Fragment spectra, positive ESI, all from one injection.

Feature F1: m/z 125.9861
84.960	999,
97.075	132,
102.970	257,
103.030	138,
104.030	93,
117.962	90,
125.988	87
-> Reads as calcium adduct ion (CaC3H4NO2+). Estimated probability 0.65. Elutes at 204 s.

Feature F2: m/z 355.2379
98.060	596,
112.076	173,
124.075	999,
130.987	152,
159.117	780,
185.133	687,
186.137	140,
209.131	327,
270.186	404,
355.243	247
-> Tentative composition C22H31N2O2+. Estimated probability 0.52. Elutes at 218 s.
Fragment ions: 98.060 C5H8NO+ | 112.076 C6H10NO+ | 124.075 C7H10NO+ | 159.117 C12H15+ | 185.133 C14H17+ | 270.186 C18H24NO+ loss of C4H7NO

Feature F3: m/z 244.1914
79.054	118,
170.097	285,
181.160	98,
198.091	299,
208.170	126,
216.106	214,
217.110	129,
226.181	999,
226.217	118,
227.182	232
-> Ion formula C13H26NO3+; adduct and structure open. Some main peaks are unassigned, so the spectrum may be mixed. Elutes at 193 s.

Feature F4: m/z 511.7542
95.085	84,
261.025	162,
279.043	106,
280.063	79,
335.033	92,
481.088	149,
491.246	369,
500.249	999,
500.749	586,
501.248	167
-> Small ions: 95.085 C7H11+. No formula scored well. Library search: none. Elutes at 220 s.

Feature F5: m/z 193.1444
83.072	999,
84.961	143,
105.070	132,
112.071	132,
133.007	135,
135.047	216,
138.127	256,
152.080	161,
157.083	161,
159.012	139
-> No formula scored well. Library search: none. Elutes at 229 s.

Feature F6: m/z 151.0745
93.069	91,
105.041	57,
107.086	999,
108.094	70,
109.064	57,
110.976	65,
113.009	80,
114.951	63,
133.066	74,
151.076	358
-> Small ions: 107.086 C8H11+, 93.069 C7H9+. No formula scored well. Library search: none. Elutes at 193 s.

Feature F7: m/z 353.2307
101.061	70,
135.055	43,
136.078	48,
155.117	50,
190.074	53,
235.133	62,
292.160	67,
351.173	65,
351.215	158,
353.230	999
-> No formula scored well. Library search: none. Elutes at 197 s.

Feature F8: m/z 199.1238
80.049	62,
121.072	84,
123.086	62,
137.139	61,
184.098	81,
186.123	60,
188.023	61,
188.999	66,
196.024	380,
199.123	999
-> Tentative composition C13H15N2+. Elutes at 206 s.

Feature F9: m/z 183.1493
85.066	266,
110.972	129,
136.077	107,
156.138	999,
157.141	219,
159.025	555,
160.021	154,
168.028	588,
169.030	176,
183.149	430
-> Tentative composition C10H19N2O+. Some main peaks are unassigned, so the spectrum may be mixed. Elutes at 217 s.

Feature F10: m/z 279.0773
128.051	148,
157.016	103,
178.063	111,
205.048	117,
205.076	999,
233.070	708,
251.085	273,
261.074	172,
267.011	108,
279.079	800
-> Tentative composition C16H11N2O3+. Estimated probability 0.60. Elutes at 202 s.
Fragment ions: 128.051 C9H6N+ | 205.076 C14H9N2+ loss of C2H2O3 | 233.070 C15H9N2O+ loss of CH2O2 | 279.079 precursor

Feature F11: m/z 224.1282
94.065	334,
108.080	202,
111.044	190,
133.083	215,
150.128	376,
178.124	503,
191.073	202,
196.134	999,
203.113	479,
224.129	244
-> Ion formula C12H18NO3+; adduct and structure open. Elutes at 205 s.

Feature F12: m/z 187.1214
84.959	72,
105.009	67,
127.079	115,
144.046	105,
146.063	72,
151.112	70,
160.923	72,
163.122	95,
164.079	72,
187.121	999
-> Tentative composition C10H16N2Na+. This ion alone may not settle the call. Elutes at 209 s.

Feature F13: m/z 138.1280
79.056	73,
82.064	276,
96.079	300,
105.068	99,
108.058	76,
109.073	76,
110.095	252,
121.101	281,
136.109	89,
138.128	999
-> Ion formula C9H16N+; adduct and structure open. A better scan would help confirm this. Elutes at 226 s.

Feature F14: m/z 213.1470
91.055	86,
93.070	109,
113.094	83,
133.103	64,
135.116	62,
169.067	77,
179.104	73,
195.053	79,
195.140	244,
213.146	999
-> Small ions: 93.070 C7H9+. No formula scored well. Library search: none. Elutes at 194 s.

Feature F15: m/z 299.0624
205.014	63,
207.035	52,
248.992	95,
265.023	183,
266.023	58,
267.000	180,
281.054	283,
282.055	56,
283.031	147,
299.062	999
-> Likely siloxane background ion. Estimated probability 0.95. Elutes at 205 s.

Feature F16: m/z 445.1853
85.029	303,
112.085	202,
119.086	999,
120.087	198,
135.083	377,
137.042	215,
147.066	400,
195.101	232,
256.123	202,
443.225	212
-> Small ions: 119.086 C9H11+, 85.029 C4H5O2+. No formula scored well. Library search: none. Elutes at 203 s.

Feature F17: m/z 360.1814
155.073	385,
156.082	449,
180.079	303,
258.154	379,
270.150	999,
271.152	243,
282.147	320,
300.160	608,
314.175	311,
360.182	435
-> C20H26NO5+; most likely C20H25NO5 as [M+H]+. No structure assigned. Estimated probability 0.83. Elutes at 197 s.
Fragment ions: 155.073 C11H9N+• | 156.082 C11H10N+ | 180.079 C10H12O3+• | 270.150 C17H20NO2+ loss of C3H6O3 | 282.147 C15H22O5+• | 300.160 C18H22NO3+ loss of C2H4O2 | 314.175 C19H24NO3+ loss of CH2O2 | 360.182 precursor

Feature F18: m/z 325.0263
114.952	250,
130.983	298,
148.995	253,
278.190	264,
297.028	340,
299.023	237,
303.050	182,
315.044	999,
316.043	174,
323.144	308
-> No formula scored well. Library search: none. Elutes at 222 s.

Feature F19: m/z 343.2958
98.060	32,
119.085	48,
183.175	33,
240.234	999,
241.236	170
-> Ion formula C19H39N2O3+; adduct and structure open. A better scan would help confirm this. Estimated probability 0.97. Elutes at 216 s.
Fragment ions: 240.234 C15H30NO+

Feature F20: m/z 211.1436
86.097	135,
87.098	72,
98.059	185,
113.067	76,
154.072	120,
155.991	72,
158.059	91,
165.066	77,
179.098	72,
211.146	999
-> Ion formula C11H19N2O2+; adduct and structure open. A better scan would help confirm this. Elutes at 208 s.

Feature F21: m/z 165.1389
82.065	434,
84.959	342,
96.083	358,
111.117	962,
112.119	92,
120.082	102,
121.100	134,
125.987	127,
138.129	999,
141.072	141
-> Ion formula C10H17N2+; adduct and structure open. A better scan would help confirm this. Some main peaks are unassigned, so the spectrum may be mixed. Elutes at 209 s.

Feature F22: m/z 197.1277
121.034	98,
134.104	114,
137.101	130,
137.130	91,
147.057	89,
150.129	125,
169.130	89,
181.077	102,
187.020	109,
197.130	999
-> Tentative composition C10H17N2O2+. A better scan would help confirm this. Elutes at 205 s.

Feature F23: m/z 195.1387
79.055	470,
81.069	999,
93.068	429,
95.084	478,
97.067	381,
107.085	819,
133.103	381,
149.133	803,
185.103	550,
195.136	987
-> Neutral losses: CH2O2 to 149.133. Small ions: 149.133 C11H17+, 107.085 C8H11+, 79.055 C6H7+. No formula scored well. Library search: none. Elutes at 195 s.

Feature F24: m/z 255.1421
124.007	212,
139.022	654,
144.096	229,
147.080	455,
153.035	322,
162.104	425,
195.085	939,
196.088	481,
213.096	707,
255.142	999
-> Neutral losses: C3H6 to 213.096. No formula scored well. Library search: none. Elutes at 208 s.

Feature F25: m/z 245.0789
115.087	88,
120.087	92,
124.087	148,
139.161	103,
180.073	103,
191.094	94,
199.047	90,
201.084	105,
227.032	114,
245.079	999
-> Tentative composition C12H14NaO4+. A better scan would help confirm this. Elutes at 227 s.

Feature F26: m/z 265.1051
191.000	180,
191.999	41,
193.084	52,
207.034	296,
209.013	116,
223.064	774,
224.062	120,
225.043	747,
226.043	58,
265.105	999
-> Likely siloxane background ion. Estimated probability 0.95. Elutes at 217 s.

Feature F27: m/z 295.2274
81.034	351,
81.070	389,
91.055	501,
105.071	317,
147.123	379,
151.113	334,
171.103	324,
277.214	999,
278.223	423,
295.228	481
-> Ion formula C18H31O3+; adduct and structure open. Elutes at 195 s.

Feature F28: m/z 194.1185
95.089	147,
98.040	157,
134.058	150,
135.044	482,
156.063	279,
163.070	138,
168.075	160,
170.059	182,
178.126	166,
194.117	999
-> Tentative composition C11H16NO2+. Some main peaks are unassigned, so the spectrum may be mixed. Elutes at 205 s.

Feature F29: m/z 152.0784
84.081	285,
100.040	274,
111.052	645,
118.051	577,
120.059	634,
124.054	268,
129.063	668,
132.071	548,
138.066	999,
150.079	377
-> Neutral losses: HF to 132.071. Small ions: 84.081 C5H10N+. Possible markers: 84.081 (lysine or pipecolate immonium). No formula scored well. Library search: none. Elutes at 227 s.

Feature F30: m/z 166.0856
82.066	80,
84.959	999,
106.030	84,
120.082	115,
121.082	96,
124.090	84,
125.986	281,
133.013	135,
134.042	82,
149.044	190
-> Tentative composition C9H12NO2+. A better scan would help confirm this. Some main peaks are unassigned, so the spectrum may be mixed. Elutes at 200 s.

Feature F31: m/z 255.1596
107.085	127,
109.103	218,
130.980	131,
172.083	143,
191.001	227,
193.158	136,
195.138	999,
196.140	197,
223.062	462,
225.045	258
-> Tentative composition C14H23O4+. Some main peaks are unassigned, so the spectrum may be mixed. Elutes at 214 s.

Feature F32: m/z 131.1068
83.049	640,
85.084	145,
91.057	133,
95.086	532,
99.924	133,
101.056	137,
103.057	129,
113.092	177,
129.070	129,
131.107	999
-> C7H15O2+; most likely C7H14O2 as [M+H]+. No structure assigned. Estimated probability 0.82. Elutes at 194 s.
Ranked candidates for C7H14O2 [M+H]+: 1,2-dimethylcyclopentane-1,3-diol, CC1C(O)CCC1(C)O: 0.14 | 3,5-dimethyloxan-3-ol, CC1COCC(C)(O)C1: 0.04 | (5,5-dimethyloxolan-2-yl)methanol, CC1(C)CCC(CO)O1: 0.04 | something else: 0.78
Fragment ions: 83.049 C5H7O+ loss of C2H8O | 95.086 C7H11+ loss of 2 H2O | 131.107 precursor

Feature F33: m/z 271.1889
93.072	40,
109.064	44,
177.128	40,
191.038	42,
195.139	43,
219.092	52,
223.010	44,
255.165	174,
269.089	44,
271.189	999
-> No formula scored well. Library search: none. Elutes at 214 s.

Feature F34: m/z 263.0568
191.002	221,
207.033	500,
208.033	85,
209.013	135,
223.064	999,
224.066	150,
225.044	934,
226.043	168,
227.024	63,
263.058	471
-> Likely siloxane background ion. Estimated probability 0.95. Elutes at 213 s.

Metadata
Sample origin: Gordonibacter pamelaeae
Mass spectrometer: maXis
Study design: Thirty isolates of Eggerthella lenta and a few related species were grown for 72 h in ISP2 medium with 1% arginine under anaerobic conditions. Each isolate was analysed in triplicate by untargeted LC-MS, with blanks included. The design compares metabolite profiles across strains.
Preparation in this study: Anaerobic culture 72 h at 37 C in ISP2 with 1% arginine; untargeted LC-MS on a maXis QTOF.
Method: maXis
Time: 72 h
Strain: 3C
Setting: anaerobic, 37 C
Medium: ISP2 with 1% arginine
Dataset: UCSF E lenta cultures of 30 isolates
